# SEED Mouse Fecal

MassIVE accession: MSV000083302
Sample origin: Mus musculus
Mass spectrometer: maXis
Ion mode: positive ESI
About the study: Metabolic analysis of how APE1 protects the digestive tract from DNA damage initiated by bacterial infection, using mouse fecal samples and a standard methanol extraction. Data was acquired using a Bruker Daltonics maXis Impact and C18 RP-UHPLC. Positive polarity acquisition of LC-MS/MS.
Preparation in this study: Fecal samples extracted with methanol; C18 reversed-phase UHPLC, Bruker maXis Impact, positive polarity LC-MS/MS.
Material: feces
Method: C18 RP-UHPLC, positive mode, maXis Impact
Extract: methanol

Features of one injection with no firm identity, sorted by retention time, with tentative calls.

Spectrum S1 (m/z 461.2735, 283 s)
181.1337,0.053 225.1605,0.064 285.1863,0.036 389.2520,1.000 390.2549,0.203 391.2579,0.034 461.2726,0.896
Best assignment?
C21H42NaO9+; most likely C21H42O9 as [M+Na]+. No structure assigned. A better scan would help confirm this.
Possible structures for C21H42O9 [M+Na]+ (probability): CCCCCCOCCOCCOCCOCCOCCOCCOCCC(=O)O (0.35); CC(O)COC(C)COC(C)COC(C)COC(C)COC(C)COCCC(=O)O (0.15); other (0.50)

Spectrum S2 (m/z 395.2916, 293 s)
147.0808,0.569[C10H11O+] 151.0763,0.423[C9H11O2+] 163.0760,0.528[C10H11O2+] 175.0755,0.483[C11H11O2+] 245.1904,0.544[C17H25O+ loss of C5H14N2O3] 273.1847,0.520 330.2436,1.000[C21H32NO2+ loss of CH7NO2] 359.2704,0.958[C22H35N2O2+ loss of 2 H2O] 360.2568,0.417[C22H34NO3+ loss of H2O + NH3] 377.2805,0.901[C22H37N2O3+ loss of H2O]
Annotation?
C22H39N2O4+; most likely C22H38N2O4 as [M+H]+. No structure assigned.

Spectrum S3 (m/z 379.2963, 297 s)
147.0807,0.446[C10H11O+] 151.0759,0.259[C9H11O2+] 161.0966,0.237[C11H13O+] 163.0759,0.418[C10H11O2+] 175.0761,0.378[C11H11O2+] 175.1124,0.262[C12H15O+] 245.1906,0.377[C17H25O+ loss of C5H14N2O2] 273.1853,0.365 344.2589,1.000[C22H34NO2+ loss of H2O + NH3] 361.2854,0.823[C22H37N2O2+ loss of H2O]
Best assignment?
Ion formula probably C22H39N2O3+.

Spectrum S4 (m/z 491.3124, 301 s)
84.0816,0.391[C5H10N+] 128.0709,0.307[C6H10NO2+] 130.0871,0.455[C6H12NO2+] 183.1863,0.344[C11H23N2+] 255.1711,0.879[C13H23N2O3+] 327.1959,0.428[C21H27O3+ loss of C6H16N2O3] 404.2320,0.240 405.2378,0.280[C22H33N2O5+ loss of C5H10O] 473.3001,1.000[C27H41N2O5+ loss of H2O] 474.3047,0.296
Annotation?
Ion formula probably C27H43N2O6+. A better scan would help confirm this.

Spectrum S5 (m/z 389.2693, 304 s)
133.1014,0.302[C10H13+] 145.1015,0.262[C11H13+] 147.1176,0.242[C11H15+] 159.1171,0.623[C12H15+] 161.1327,0.237[C12H17+] 199.1488,0.209[C15H19+ loss of C9H18O4] 213.1644,0.197[C16H21+ loss of C8H16O4] 337.2536,0.237 355.2632,1.000 373.2733,0.183
What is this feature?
Ion formula C24H37O4+; adduct and structure open. Class: Steroids and steroid derivatives.

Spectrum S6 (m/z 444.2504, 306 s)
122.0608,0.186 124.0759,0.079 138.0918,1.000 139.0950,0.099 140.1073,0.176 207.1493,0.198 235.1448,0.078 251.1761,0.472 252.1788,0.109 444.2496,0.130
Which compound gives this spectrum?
Formula candidates: C24H34N3O5+, score 0.24. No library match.

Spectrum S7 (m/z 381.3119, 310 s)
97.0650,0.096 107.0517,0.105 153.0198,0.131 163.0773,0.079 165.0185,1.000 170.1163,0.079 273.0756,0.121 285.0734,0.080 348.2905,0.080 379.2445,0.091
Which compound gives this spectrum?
Ion formula probably C22H41N2O3+. A better scan would help confirm this. Much of the strong signal is not assigned to this ion.

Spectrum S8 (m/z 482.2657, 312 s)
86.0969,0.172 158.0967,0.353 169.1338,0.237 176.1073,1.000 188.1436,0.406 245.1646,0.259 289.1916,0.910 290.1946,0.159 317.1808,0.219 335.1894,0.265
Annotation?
Low-mass fragments fit 86.0969 C5H12N+. Often a marker: 86.0969 (leucine or isoleucine immonium); isomers are possible. No formula scored well. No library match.

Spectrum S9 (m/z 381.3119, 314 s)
151.0757,0.466[C9H11O2+] 163.0758,0.470[C10H11O2+] 175.1119,0.175[C12H15O+] 247.2056,0.185[C17H27O+ loss of C5H14N2O2] 257.1908,0.169 275.2009,0.371 292.2285,0.362[C18H30NO2+ loss of C4H11NO] 346.2744,1.000[C22H36NO2+ loss of H2O + NH3] 347.2776,0.182 363.3003,0.898[C22H39N2O2+ loss of H2O]
Best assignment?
Ion formula probably C22H41N2O3+.

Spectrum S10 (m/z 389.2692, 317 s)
105.0701,0.263[C8H9+] 119.0860,0.294[C9H11+] 133.1020,0.296[C10H13+] 145.1017,0.336[C11H13+] 147.1167,0.558[C11H15+] 159.1171,0.392[C12H15+] 161.1325,0.434[C12H17+] 213.1637,0.381[C16H21+ loss of C8H16O4] 353.2456,0.339[C24H33O2+ loss of 2 H2O] 355.2637,1.000
Best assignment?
Ion formula C24H37O4+; adduct and structure open.

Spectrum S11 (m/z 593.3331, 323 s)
124.0762,0.064[C7H10NO+] 180.1023,1.000[C10H14NO2+] 181.1056,0.125 303.1706,0.499[C17H23N2O3+] 304.1739,0.100 343.1658,0.126[C19H23N2O4+] 344.1726,0.093 468.2488,0.093[C26H34N3O5+ loss of C7H11NO] 469.2522,0.031
Which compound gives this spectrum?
Tentatively Urobilinogen, CCC1=C(C)C(Cc2[nH]c(Cc3[nH]c(CC4NC(=O)C(C)=C4CC)c(C)c3CCC(=O)O)c(CCC(=O)O)c2C)NC1=O (C33H44N4O6, [M+H]+).
Possible structures for C33H44N4O6 [M+H]+ (probability): Urobilinogen, CCC1=C(C)C(Cc2[nH]c(Cc3[nH]c(CC4NC(=O)C(C)=C4CC)c(C)c3CCC(=O)O)c(CCC(=O)O)c2C)NC1=O (0.69); CCC1=C(C)C(Cc2[nH]c(Cc3[nH]c(CC4NC(=O)C(CC)=C4C)c(C)c3CCC(=O)O)c(CCC(=O)O)c2C)NC1=O (0.06); other (0.25)

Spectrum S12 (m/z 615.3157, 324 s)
146.0582,0.052[C7H9NNaO+] 162.0557,0.039 202.0847,0.502 203.0891,0.058 313.1530,1.000 314.1563,0.161 325.1528,0.505 326.1550,0.084 490.2298,0.075[C26H33N3NaO5+ loss of C7H11NO] 615.3142,0.361
What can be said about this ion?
[M+Na]+ of C33H44N4O6, probably Urobilinogen, CCC1=C(C)C(Cc2[nH]c(Cc3[nH]c(CC4NC(=O)C(C)=C4CC)c(C)c3CCC(=O)O)c(CCC(=O)O)c2C)NC1=O.
Possible structures for C33H44N4O6 [M+Na]+ (probability): Urobilinogen, CCC1=C(C)C(Cc2[nH]c(Cc3[nH]c(CC4NC(=O)C(C)=C4CC)c(C)c3CCC(=O)O)c(CCC(=O)O)c2C)NC1=O (0.72); CCC1=C(C)C(Cc2[nH]c(Cc3[nH]c(CC4NC(=O)C(CC)=C4C)c(C)c3CCC(=O)O)c(CCC(=O)O)c2C)NC1=O (0.08); other (0.20)

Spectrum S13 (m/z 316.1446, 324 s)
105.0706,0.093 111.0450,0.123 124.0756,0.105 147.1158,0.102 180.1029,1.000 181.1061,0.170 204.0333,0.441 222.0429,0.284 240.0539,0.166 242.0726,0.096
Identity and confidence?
Low-mass fragments fit 105.0706 C8H9+. No formula scored well. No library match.

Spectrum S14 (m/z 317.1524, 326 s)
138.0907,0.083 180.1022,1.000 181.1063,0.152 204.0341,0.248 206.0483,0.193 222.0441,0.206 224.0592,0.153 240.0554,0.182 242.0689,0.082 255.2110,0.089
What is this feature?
Formula candidates: C14H25N2O4S+, score 0.09. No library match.

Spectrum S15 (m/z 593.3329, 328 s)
124.0761,0.044[C7H10NO+] 180.1023,1.000[C10H14NO2+] 181.1055,0.104 303.1704,0.359[C17H23N2O3+] 304.1737,0.060 343.1659,0.043[C19H23N2O4+] 344.1722,0.036 345.1800,0.023 468.2488,0.027 470.2650,0.033
Identity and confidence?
Tentatively Urobilinogen, CCC1=C(C)C(Cc2[nH]c(Cc3[nH]c(CC4NC(=O)C(C)=C4CC)c(C)c3CCC(=O)O)c(CCC(=O)O)c2C)NC1=O (C33H44N4O6, [M+H]+).
Possible structures for C33H44N4O6 [M+H]+ (probability): Urobilinogen, CCC1=C(C)C(Cc2[nH]c(Cc3[nH]c(CC4NC(=O)C(C)=C4CC)c(C)c3CCC(=O)O)c(CCC(=O)O)c2C)NC1=O (0.65); CCC1=C(C)C(Cc2[nH]c(Cc3[nH]c(CC4NC(=O)C(CC)=C4C)c(C)c3CCC(=O)O)c(CCC(=O)O)c2C)NC1=O (0.06); other (0.29)

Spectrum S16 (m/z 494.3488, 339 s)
85.0294,0.419[C4H5O2+] 123.0439,0.613 137.0585,0.126[C8H9O2+] 149.0966,0.458[C10H13O+] 163.0756,0.151[C10H11O2+] 181.0837,0.152 305.2458,0.156[C20H33O2+ loss of C8H15NO4] 333.2425,0.497[C21H33O3+ loss of C7H15NO3] 334.2473,0.169 494.3472,1.000[precursor]
Identity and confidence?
Ion formula probably C28H48NO6+.

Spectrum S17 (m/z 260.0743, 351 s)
115.0544,0.196[C9H7+ loss of C5H7NO2S] 159.0266,0.720[C10H7S+ loss of C4H7NO2] 167.0723,0.317 169.0523,0.194 183.0684,0.278 194.0612,0.349[C13H8NO+ loss of CH6OS] 195.0673,0.771 200.0530,0.428[C12H10NS+ loss of C2H4O2] 202.0329,0.186[C11H8NOS+ loss of C3H6O] 228.0485,1.000[C13H10NOS+ loss of CH4O]
Best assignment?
C14H14NO2S+; most likely C14H13NO2S as [M+H]+. No structure assigned.
Possible structures for C14H13NO2S [M+H]+ (probability): COC(=O)C1=CSC(C)c2c1[nH]c1ccccc21 (0.11); other (0.89)

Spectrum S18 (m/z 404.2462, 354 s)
91.0534,0.102[C7H7+] 95.0863,0.177[C7H11+] 111.1174,0.107[C8H15+] 121.1027,0.119[C9H13+] 123.0812,0.146[C8H11O+] 126.0209,0.185[C2H8NO3S+] 131.0853,0.105[C10H11+] 159.1172,0.124[C12H15+] 279.2319,1.000[C18H31O2+ loss of C2H7NO3S] 280.2408,0.166
Best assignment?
Tentatively the lipid FA 18:2;O amide of taurine (C20H37NO5S, [M+H]+). A better scan would help confirm this.

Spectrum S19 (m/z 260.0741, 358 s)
175.0452,0.074 200.0709,0.079[C12H10NO2+ loss of C2H4S] 203.0404,0.260 212.0712,0.051[C13H10NO2+ loss of CH4S] 216.0480,0.221[C12H10NOS+ loss of C2H4O] 228.0478,0.044[C13H10NOS+ loss of CH4O] 230.0274,0.150[C12H8NO2S+ loss of C2H6] 245.0508,1.000 246.0536,0.125 260.0742,0.057[precursor]
What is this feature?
C14H14NO2S+; most likely C14H13NO2S as [M+H]+. No structure assigned.

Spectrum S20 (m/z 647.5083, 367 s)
95.0858,0.048[C7H11+] 109.1013,0.064[C8H13+] 123.1172,0.058[C9H15+] 243.2110,0.073[C18H27+] 261.2218,0.214[C18H29O+] 262.2256,0.040 279.2321,1.000[C18H31O2+] 280.2356,0.225 297.2423,0.269[C18H33O3+] 298.2457,0.057
Which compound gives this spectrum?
Ion formula probably C36H71O9+.

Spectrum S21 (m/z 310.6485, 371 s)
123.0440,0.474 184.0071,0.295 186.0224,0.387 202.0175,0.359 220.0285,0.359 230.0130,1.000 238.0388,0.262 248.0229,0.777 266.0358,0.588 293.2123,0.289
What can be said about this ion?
No formula scored well. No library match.

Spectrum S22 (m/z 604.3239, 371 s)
192.0662,0.044[C10H10NO3+] 193.0700,0.024 214.0477,1.000[C10H9NNaO3+] 215.0507,0.131 355.2615,0.023 413.2664,0.447 414.2692,0.110 415.2725,0.034 431.2781,0.033 604.3225,0.836[precursor]
What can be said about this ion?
Ion formula probably C34H47NNaO7+.
Possible structures for C34H47NO7 [M+Na]+ (probability): CC(CCC(=O)O)C1CCC2C3C(O)CC4CC(OC(=O)CC5C(=O)Nc6ccccc65)CCC4(C)C3CC(O)C12C (in silico) (0.23); other (0.77)

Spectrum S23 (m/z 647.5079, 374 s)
95.0862,0.065[C7H11+] 109.1009,0.087[C8H13+] 123.1161,0.055[C9H15+] 161.1313,0.063 243.2113,0.116[C18H27+] 261.2207,0.236[C18H29O+] 279.2317,1.000[C18H31O2+] 280.2357,0.235 297.2420,0.232[C18H33O3+] 298.2461,0.055
Best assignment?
Ion formula probably C36H71O9+.

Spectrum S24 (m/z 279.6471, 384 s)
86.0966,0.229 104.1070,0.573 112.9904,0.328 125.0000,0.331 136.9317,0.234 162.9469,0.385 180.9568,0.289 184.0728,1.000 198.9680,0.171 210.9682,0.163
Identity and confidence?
No formula scored well. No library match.

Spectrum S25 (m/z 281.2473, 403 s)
81.0704,0.533[C6H9+] 83.0860,0.347[C6H11+ loss of C12H22O2] 93.0708,0.386[C7H9+ loss of C11H24O2] 95.0857,1.000[C7H11+ loss of C11H22O2] 107.0856,0.526[C8H11+ loss of C10H22O2] 109.1018,0.495[C8H13+ loss of C10H20O2] 119.0854,0.451[C9H11+ loss of C9H22O2] 121.1004,0.370[C9H13+ loss of C9H20O2] 133.1010,0.554[C10H13+ loss of C8H20O2] 147.1171,0.428[C11H15+ loss of C7H18O2]
What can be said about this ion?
Tentatively the lipid FA 18:1;O (C18H34O3, [M+H-H2O]+).

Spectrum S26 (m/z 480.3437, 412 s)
104.1071,0.771[C5H14NO+] 123.0415,0.233 125.0007,0.217[C2H6O4P+] 165.0917,0.362[C10H13O2+] 184.0746,0.438 187.0376,0.487[C4H12O6P+] 197.0788,0.233 317.2447,1.000 397.2727,0.215[C19H42O6P+ loss of C5H9N] 480.3431,0.479[precursor]
Identity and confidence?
Ion formula C24H51NO6P+; adduct and structure open.

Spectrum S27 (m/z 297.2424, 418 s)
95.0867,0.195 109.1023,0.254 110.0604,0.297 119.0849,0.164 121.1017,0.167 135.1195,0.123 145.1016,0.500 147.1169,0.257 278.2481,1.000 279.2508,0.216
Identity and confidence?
Ion formula probably C18H33O3+. Much of the strong signal is not assigned to this ion.

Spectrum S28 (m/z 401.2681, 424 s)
95.0858,0.039 121.0996,0.040 123.0803,0.063[C8H11O+] 135.1168,0.044[C10H15+] 151.0754,1.000[C9H11O2+] 152.0795,0.092 177.0907,0.105[C11H13O2+] 191.1061,0.462[C12H15O2+] 192.1092,0.052 205.1224,0.130[C13H17O2+ loss of C12H20O2]
What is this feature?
Tentatively 11'-carboxy-gamma-tocotrienol, CC(=CCCC1(C)CCc2cc(O)c(C)c(C)c2O1)CCC=C(C)CCC(=O)O (C25H36O4, [M+H]+).
Possible structures for C25H36O4 [M+H]+ (probability): 11'-carboxy-gamma-tocotrienol, CC(=CCCC1(C)CCc2cc(O)c(C)c(C)c2O1)CCC=C(C)CCC(=O)O (0.57); other (0.43)

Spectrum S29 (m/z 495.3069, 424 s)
98.9845,0.422[H4O4P+] 123.0793,0.038 123.1171,0.049[C9H15+] 155.0101,1.000[C3H8O5P+] 156.0138,0.041 173.0204,0.132[C3H10O6P+] 184.0704,0.038 197.0777,0.058 229.0464,0.062[C6H14O7P+] 495.3056,0.158[precursor]
What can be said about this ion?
C24H48O8P+; most likely C24H47O8P as [M+H]+. No structure assigned.

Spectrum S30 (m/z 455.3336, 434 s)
107.0847,0.030 109.0994,0.030 115.0358,0.103[C3H8NaO3+] 123.0416,0.048 165.0911,0.035[C10H13O2+] 179.0668,0.027 193.0836,0.034 209.0800,0.051 237.1126,0.028 455.3334,1.000[precursor]
Best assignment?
Ion formula probably C24H48NaO6+. A better scan would help confirm this.

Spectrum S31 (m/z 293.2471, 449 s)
67.0554,0.378[C5H7+] 79.0547,0.199[C6H7+] 81.0707,0.621[C6H9+] 93.0708,0.241[C7H9+] 95.0860,1.000[C7H11+ loss of C12H22O2] 107.0856,0.280[C8H11+ loss of C11H22O2] 109.1008,0.448[C8H13+ loss of C11H20O2] 121.1009,0.183[C9H13+ loss of C10H20O2] 145.1016,0.179[C11H13+ loss of C8H20O2] 173.1329,0.175
Best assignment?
Tentatively the lipid FA 18:3 methyl ester (C19H32O2, [M+H]+).

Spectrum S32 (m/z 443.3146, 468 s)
109.1026,0.089[C8H13+] 123.0427,0.093 123.0797,0.097[C8H11O+] 151.0752,1.000[C9H11O2+] 165.0912,0.157[C10H13O2+] 177.0921,0.118[C11H13O2+] 191.1057,0.457[C12H15O2+] 192.1091,0.104 205.1214,0.435[C13H17O2+] 206.1247,0.087
Identity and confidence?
Tentatively CC(=CCCC1(C)CCc2c(C)c(O)cc(C)c2O1)CCC=C(C)CCCC(C)C(=O)O or a related isomer (C28H42O4, [M+H]+). Class: Prenol lipids.
Possible structures for C28H42O4 [M+H]+ (probability): CC(=CCCC1(C)CCc2c(C)c(O)cc(C)c2O1)CCC=C(C)CCCC(C)C(=O)O (0.08); COc1cc(C)c2c(c1)CCC(C)(CCC=C(C)CCC=C(C)CCCC(C)C(=O)O)O2 (0.08); CC(=CCCC1(C)CCc2cc(O)c(C)c(C)c2O1)CCC=C(C)CCCC(C)C(=O)O (in silico) (0.07); COC(=O)C(C)CCCC(C)=CCCC(C)=CCCC1(C)CCc2cc(O)cc(C)c2O1 (0.04); other (0.73)

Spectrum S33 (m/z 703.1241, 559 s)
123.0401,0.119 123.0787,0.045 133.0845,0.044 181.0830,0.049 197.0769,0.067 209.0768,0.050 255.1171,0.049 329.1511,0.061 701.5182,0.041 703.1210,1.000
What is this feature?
Formula candidates: C22H33N4O18P2+, score 0.17. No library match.

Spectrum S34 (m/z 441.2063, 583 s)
123.0410,1.000 137.0569,0.279[C6H10NaO2+] 181.0836,0.307[C8H14NaO3+] 195.0987,0.296[C9H16NaO3+] 197.0764,0.237 209.0770,0.469[C9H14NaO4+] 223.0925,0.246 237.1085,0.286[C11H18NaO4+] 251.1238,0.314[C12H20NaO4+ loss of C8H14O5] 255.1190,0.285[C11H20NaO5+ loss of C9H14O4]
What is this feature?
C20H34NaO9+; most likely C20H34O9 as [M+Na]+. No structure assigned.
